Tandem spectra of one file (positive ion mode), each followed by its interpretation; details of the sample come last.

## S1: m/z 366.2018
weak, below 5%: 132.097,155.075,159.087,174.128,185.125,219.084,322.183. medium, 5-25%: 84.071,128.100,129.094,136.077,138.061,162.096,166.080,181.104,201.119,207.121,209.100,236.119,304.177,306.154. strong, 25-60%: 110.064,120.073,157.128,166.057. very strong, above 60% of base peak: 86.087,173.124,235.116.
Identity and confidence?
Composition C18H28N3O5+; not identified further. This scan alone may not settle the call. Much of the strong signal is not assigned to this ion. RT 4.1 min.

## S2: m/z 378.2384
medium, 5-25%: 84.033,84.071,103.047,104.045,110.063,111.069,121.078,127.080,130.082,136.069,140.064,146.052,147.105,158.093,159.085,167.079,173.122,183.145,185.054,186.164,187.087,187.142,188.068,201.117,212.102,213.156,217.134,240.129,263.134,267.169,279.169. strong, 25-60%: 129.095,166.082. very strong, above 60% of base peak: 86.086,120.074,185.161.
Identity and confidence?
Composition C20H32N3O4+; not identified further. This scan alone may not settle the call. Much of the strong signal is not assigned to this ion. RT 4.2 min.

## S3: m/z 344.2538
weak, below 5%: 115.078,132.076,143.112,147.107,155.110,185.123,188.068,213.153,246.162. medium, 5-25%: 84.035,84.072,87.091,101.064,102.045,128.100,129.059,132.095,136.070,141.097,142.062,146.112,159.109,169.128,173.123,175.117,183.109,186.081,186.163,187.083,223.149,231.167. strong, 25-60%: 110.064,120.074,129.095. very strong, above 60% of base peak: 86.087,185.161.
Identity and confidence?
Best ion formula, uncertain: C17H34N3O4+. This scan alone may not settle the call. Much of the strong signal is not assigned to this ion. RT 4.1 min.

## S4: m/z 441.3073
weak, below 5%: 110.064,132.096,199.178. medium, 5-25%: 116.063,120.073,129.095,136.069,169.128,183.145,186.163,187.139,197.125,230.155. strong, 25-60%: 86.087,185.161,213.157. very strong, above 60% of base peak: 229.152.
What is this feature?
Composition C22H41N4O5+; not identified further. This scan alone may not settle the call. Much of the strong signal is not assigned to this ion. RT 4.1 min.

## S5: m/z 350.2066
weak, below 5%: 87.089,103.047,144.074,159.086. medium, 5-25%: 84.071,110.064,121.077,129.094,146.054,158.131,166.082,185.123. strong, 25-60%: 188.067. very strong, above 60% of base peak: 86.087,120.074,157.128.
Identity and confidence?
Best ion formula, uncertain: C18H28N3O4+. This scan alone may not settle the call. Much of the strong signal is not assigned to this ion. RT 4.1 min.

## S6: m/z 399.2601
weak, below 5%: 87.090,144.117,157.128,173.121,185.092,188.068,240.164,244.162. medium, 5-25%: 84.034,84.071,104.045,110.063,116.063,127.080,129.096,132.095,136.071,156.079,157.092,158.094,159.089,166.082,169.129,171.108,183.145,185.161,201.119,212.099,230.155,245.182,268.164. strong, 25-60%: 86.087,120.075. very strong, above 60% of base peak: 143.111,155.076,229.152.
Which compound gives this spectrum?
Composition C19H35N4O5+; not identified further. This scan alone may not settle the call. Much of the strong signal is not assigned to this ion. RT 4.1 min.

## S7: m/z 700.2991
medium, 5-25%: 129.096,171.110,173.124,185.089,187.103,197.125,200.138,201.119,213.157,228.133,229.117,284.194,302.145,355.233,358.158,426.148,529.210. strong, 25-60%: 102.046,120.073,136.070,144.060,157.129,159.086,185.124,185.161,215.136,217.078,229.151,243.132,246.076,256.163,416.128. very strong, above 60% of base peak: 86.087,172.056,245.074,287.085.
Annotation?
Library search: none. No formula scored well. RT 4.3 min.

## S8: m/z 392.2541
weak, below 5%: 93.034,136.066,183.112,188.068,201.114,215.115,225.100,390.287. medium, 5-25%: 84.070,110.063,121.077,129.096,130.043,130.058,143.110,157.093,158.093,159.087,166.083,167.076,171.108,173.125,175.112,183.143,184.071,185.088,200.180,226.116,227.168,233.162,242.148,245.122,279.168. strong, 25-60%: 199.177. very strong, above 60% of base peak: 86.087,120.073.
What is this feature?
Best ion formula, uncertain: C21H34N3O4+. This scan alone may not settle the call. Much of the strong signal is not assigned to this ion. RT 4.3 min.

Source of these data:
Organism or sample type: Kyphosus hawaiiensis
Mass spectrometer: maXis
Preparation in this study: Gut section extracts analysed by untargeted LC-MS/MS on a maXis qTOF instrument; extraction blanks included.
This injection: material: gut (foregut or midgut); setting: wild-caught; treatment: wild diet
Study: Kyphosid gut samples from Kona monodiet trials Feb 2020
Keywords: fish, seaweed, digestion, metabolomics
Accession: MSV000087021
